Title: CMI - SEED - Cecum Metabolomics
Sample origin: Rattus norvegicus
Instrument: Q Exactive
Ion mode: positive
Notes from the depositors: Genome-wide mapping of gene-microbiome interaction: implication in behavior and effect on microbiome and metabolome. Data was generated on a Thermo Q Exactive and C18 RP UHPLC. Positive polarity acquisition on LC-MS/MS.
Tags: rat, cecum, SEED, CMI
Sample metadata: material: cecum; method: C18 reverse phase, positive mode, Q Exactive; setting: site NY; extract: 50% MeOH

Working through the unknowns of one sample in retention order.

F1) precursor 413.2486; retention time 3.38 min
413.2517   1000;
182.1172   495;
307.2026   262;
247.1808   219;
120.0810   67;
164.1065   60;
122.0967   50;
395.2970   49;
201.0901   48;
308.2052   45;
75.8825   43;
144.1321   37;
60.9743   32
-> Small ions: 122.0967 C8H12N+, 120.0810 C8H10N+. No confident formula. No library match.

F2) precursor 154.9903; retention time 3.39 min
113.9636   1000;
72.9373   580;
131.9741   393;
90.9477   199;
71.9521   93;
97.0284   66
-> Reads as inorganic or metal-containing ion. Confidence 0.80.

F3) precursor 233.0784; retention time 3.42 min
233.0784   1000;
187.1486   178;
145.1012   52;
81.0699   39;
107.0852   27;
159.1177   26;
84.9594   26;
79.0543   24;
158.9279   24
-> Likely formula C11H14O4 ([M+Na]+, ion C11H14NaO4+).

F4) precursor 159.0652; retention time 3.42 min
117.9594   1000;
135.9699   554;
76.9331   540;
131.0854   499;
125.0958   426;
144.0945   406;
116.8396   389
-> Best ion formula, uncertain: C7H11O4+. This scan alone may not settle the call.

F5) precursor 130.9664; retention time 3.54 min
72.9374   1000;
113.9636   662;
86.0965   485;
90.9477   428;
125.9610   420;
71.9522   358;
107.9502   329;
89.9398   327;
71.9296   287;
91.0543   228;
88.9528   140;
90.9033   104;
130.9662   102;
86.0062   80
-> Reads as inorganic or metal-containing ion. Confidence 0.80.

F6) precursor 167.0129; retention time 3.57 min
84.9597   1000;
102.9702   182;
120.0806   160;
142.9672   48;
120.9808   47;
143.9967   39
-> Probably not a sample metabolite as such: calcium adduct ion, CaC5H7N2O2+. Confidence 0.86.

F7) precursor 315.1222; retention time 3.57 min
133.0647   1000 C9H9O+;
297.1125   223 C18H17O4+;
107.0490   163 C7H7O+;
149.0599   118 C9H9O2+;
123.0441   104 C7H7O2+;
279.1019   102 C18H15O3+;
165.0545   84 C9H9O3+;
105.0698   44 C8H9+
-> [M+H]+ of C18H18O5; a weak lead is 6-Hydroxyenterolactone, O=C1OCC(Cc2cccc(O)c2)C1Cc1cc(O)ccc1O or something close to it. Confidence 0.52.
Structure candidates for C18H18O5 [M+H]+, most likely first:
- 0.26 5-Hydroxyenterolactone, O=C1OCC(Cc2cccc(O)c2)C1Cc1cc(O)cc(O)c1
- 0.10 4'-Hydroxyenterolactone, O=C1OCC(Cc2ccc(O)c(O)c2)C1Cc1cccc(O)c1
- 0.08 4-Hydroxyenterolactone, O=C1OCC(Cc2cccc(O)c2)C1Cc1ccc(O)c(O)c1
- 0.04 6'-Hydroxyenterolactone, O=C1OCC(Cc2cc(O)ccc2O)C1Cc1cccc(O)c1
- 0.04 6-Hydroxyenterolactone, O=C1OCC(Cc2cccc(O)c2)C1Cc1cc(O)ccc1O
- 0.48 not listed

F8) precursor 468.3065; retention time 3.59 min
156.0767   1000 C6H10N3O2+;
110.0711   617 C5H8N3+;
468.3043   249 C24H42N3O6+ precursor;
217.0077   37;
295.8985   36;
349.1394   36;
200.7644   32;
311.9885   32
-> Best ion formula, uncertain: C24H42N3O6+. Confidence 0.86.
Structure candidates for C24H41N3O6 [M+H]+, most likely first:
- 0.11 CCCCCCCCC1OOC(CCCCCCCC(=O)NC(Cc2cnc[nH]2)C(=O)O)O1 (in silico)
- 0.89 not listed

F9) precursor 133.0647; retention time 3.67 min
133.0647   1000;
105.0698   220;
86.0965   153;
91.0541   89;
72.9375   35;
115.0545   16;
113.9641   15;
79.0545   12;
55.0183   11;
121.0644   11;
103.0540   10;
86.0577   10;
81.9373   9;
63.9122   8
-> Mass differences fit CO to 105.0698, C2H2O to 91.0541. Small ions: 115.0545 C9H7+, 105.0698 C8H9+, 91.0541 C7H7+, 86.0965 C5H12N+, 79.0545 C6H7+, 55.0183 C3H3O+. Often a marker: 91.0541 (benzyl or tropylium), 86.0965 (leucine or isoleucine immonium); isomers are possible. No confident formula. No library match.

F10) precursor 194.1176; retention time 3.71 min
194.1174   1000 C11H16NO2+ precursor;
135.0439   640 C8H7O2+;
58.0656   198 C3H8N+;
71.9521   138;
130.9886   51;
112.9783   44;
107.0492   40 C7H7O+;
111.9683   40;
136.0475   29
-> Likely formula C11H16NO2 ([M]+, ion C11H16NO2+). Confidence 0.81.
Structure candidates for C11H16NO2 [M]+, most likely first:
- 0.48 (4-carboxyphenyl)methyl-trimethylazanium, C[N+](C)(C)Cc1ccc(C(=O)O)cc1
- 0.03 (3-carboxyphenyl)methyl-trimethylazanium, C[N+](C)(C)Cc1cccc(C(=O)O)c1
- 0.49 not listed

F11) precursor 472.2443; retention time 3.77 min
180.1015   1000 C10H14NO2+;
303.1702   259 C17H23N2O3+;
347.1611   234 C18H23N2O5+;
86.0965   65 C5H12N+;
282.7994   44;
59.9635   43;
112.0088   42
-> Best ion formula, uncertain: C25H34N3O6+. Another ion of the same compound would help confirm this. Confidence 0.57.

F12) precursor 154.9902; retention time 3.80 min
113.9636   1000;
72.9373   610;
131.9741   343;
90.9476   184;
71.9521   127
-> Reads as inorganic or metal-containing ion. Confidence 0.80.

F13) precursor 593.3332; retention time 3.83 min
344.1728   1000 C19H24N2O4+•;
343.1658   442 C19H23N2O4+;
345.1781   113;
285.1603   89 C17H21N2O2+;
593.3254   79;
468.2462   77
-> Likely formula C33H44N4O6 ([M+H]+, ion C33H45N4O6+). Confidence 0.74.
Structure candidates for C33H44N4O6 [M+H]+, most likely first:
- 0.16 CCC1=C(C)C(Cc2[nH]c(C=C3N=C(CC4NC(=O)C(C)C4CC)C(C)=C3CCC(=O)O)c(CCC(=O)O)c2C)NC1=O (in silico)
- 0.84 not listed

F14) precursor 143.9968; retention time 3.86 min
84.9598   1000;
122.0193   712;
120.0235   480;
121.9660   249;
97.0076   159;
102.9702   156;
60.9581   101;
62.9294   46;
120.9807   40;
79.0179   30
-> Reads as inorganic or metal-containing ion. This scan alone may not settle the call. Confidence 0.78.

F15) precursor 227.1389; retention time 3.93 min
157.0607   1000 C6H9N2O3+ from *C1(CC)C(=O)NC(=O)NC1=O;
97.0283   151 C5H5O2+;
129.0657   104 C5H9N2O2+;
227.1389   72 C11H19N2O3+ precursor;
114.0549   69 C5H8NO2+;
86.0601   57 C4H8NO+;
69.0338   38;
158.0647   33
-> Likely pentobarbital, CCCC(C)C1(CC)C(=O)NC(=O)NC1=O (C11H18N2O3, [M+H]+). Confidence 0.74.
Structure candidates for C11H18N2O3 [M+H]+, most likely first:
- 0.74 pentobarbital, CCCC(C)C1(CC)C(=O)NC(=O)NC1=O
- 0.26 not listed

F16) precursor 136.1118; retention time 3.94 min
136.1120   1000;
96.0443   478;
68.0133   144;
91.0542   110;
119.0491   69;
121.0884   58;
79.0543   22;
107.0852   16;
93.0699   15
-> The ion is C9H14N+.

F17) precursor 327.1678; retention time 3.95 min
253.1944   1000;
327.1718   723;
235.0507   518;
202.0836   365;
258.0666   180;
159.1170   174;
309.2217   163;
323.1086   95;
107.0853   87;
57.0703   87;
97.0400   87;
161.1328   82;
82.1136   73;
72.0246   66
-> Small ions: 161.1328 C12H17+, 159.1170 C12H15+, 107.0853 C8H11+, 97.0400 C4H5N2O+, 57.0703 C4H9+. No confident formula. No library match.

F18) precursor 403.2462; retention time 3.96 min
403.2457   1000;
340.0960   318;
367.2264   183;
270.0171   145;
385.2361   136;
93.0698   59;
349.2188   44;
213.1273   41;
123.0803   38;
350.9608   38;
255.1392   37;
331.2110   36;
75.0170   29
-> The ion is C24H35O5+. This scan alone may not settle the call.

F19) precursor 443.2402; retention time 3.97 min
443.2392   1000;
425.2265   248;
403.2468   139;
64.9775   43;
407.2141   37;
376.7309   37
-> Best ion formula, uncertain: C24H36NaO6+.

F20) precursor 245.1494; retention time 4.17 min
139.1116   1000 C9H15O+;
61.0400   641;
69.0702   613 C5H9+;
111.1168   354 C8H15+;
156.1383   201 C9H18NO+;
157.1223   176 C9H17O2+;
71.0858   158 C5H11+;
227.1392   92 C11H19N2O3+;
199.1440   86 C10H19N2O2+;
57.0703   85 C4H9+;
87.0189   75 C2H3N2O2+;
87.0804   66 C5H11O+;
86.0964   61 C5H12N+;
140.1150   57
-> [M+H]+ of C11H20N2O4; best candidate, uncertain: 2-(carbamoylcarbamoyl)-2-ethyl-3-methylhexanoic acid, CCCC(C)C(CC)(C(=O)O)C(=O)NC(N)=O. Confidence 0.67.
Structure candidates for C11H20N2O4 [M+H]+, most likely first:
- 0.67 2-(carbamoylcarbamoyl)-2-ethyl-3-methylhexanoic acid, CCCC(C)C(CC)(C(=O)O)C(=O)NC(N)=O
- 0.33 not listed

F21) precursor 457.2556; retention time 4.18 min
457.2564   1000 C25H38NaO6+ precursor;
439.2443   279 C25H36NaO5+;
440.2477   29;
296.8326   24;
394.8972   23;
158.9906   22 C3H4NaO6+;
135.1368   20;
82.8693   20;
70.0462   18
-> Best ion formula, uncertain: C25H38NaO6+. Confidence 0.80.

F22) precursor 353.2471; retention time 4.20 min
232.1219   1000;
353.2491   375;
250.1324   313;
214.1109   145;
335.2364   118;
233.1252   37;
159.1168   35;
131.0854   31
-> Best ion formula, uncertain: C24H33O2+. This scan alone may not settle the call. Some main peaks are unassigned, so the spectrum may be mixed.

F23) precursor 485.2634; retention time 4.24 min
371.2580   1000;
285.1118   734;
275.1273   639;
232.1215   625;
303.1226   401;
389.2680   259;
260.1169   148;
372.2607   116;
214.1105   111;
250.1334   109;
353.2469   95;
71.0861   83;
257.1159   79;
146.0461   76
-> Small ions: 146.0461 C6H4N5+, 71.0861 C5H11+. No confident formula. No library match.

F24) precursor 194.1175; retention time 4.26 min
194.1174   1000 C11H16NO2+ precursor;
135.0439   620 C8H7O2+;
58.0656   210 C3H8N+;
71.9521   129;
130.9887   64;
111.9680   41;
112.9784   29;
107.0491   27 C7H7O+
-> Likely formula C11H16NO2 ([M]+, ion C11H16NO2+). Confidence 0.81.
Structure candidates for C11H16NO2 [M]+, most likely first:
- 0.48 (4-carboxyphenyl)methyl-trimethylazanium, C[N+](C)(C)Cc1ccc(C(=O)O)cc1
- 0.03 (3-carboxyphenyl)methyl-trimethylazanium, C[N+](C)(C)Cc1cccc(C(=O)O)c1
- 0.49 not listed

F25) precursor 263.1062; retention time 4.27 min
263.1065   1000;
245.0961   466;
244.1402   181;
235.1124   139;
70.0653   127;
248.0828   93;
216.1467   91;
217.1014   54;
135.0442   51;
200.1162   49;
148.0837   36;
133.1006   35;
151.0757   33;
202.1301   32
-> Mass differences fit H2O to 245.0961, CO to 235.1124, CH2O2 to 217.1014. Small ions: 70.0653 C4H8N+. Often a marker: 70.0653 (proline immonium); isomers are possible. No confident formula. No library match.

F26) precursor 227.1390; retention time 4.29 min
157.0607   1000 C6H9N2O3+ from *C1(CC)C(=O)NC(=O)NC1=O;
139.1117   287 C9H15O+;
69.0702   181 C5H9+;
97.0284   160 C5H5O2+;
129.0657   112 C5H9N2O2+;
114.0550   86 C5H8NO2+;
227.1396   75 C11H19N2O3+ precursor;
86.0601   67 C4H8NO+;
69.0337   41 C4H5O+;
158.0646   33;
87.0191   31
-> Likely pentobarbital, CCCC(C)C1(CC)C(=O)NC(=O)NC1=O (C11H18N2O3, [M+H]+). Confidence 0.83.
Structure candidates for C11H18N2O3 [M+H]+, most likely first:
- 0.83 pentobarbital, CCCC(C)C1(CC)C(=O)NC(=O)NC1=O
- 0.04 5-ethyl-5-pentan-3-yl-1,3-diazinane-2,4,6-trione, CCC(CC)C1(CC)C(=O)NC(=O)NC1=O
- 0.03 Amobarbital, CCC1(CCC(C)C)C(=O)N=C(O)NC1=O
- 0.10 not listed

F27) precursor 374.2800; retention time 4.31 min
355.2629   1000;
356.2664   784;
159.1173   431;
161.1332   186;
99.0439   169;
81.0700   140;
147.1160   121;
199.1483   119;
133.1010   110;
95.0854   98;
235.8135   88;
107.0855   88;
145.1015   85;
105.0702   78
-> Small ions: 161.1332 C12H17+, 159.1173 C12H15+, 147.1160 C11H15+, 145.1015 C11H13+, 133.1010 C10H13+, 107.0855 C8H11+, 105.0702 C8H9+, 95.0854 C7H11+, 81.0700 C6H9+. No confident formula. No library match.

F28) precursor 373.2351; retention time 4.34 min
373.2339   1000 C21H34NaO4+ precursor;
355.2629   240;
161.1318   93 C12H17+;
159.1164   85 C12H15+;
147.1165   80 C11H15+;
81.0700   44 C6H9+;
119.0853   42 C9H11+;
109.1004   33 C8H13+;
337.2516   32;
107.0853   31 C8H11+;
121.1003   30 C9H13+;
354.2495   29;
133.1013   29 C10H13+;
99.0438   27 C5H7O2+
-> Best ion formula, uncertain: C21H34NaO4+. Confidence 0.50.
Structure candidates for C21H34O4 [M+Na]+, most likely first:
- 0.38 Tetrahydrocorticosterone, CC12CC(O)C3C(CCC4CC(O)CCC43C)C1CCC2C(=O)CO
- 0.62 not listed

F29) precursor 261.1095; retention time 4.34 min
261.1099   1000 C13H18NaO4+ precursor;
147.0804   342 C10H11O+;
243.1387   86;
255.2206   57;
165.9889   54;
81.0699   45 C6H9+;
59.0704   43
-> Best ion formula, uncertain: C13H18NaO4+. Confidence 0.72.
Structure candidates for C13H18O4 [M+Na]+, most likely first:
- 0.16 4-(4-ethoxy-3-methylphenyl)-4-hydroxybutanoic acid, CCOc1ccc(C(O)CCC(=O)O)cc1C
- 0.03 4-(2-ethoxy-5-methylphenyl)-4-hydroxybutanoic acid, CCOc1ccc(C)cc1C(O)CCC(=O)O
- 0.81 not listed
